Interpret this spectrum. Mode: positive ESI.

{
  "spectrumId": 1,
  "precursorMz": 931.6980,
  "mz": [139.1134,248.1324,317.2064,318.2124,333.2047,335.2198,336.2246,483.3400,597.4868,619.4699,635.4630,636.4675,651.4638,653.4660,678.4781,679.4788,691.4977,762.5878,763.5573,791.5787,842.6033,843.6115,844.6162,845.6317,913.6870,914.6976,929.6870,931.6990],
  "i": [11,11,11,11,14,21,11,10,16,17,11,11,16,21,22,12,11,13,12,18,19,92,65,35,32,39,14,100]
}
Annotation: Ion formula probably C57H96NaO8+. RT = 169 s

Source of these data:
Species: Homo sapiens
Instrument: maXis
Study design: MS/MS data were collected from human stool samples in a time course study.
Sample: method: maXis instrument, MS/MS; material: stool
Title: Human Stool Study from Human Stool
Keywords: Human, Time Course, Stool
Repository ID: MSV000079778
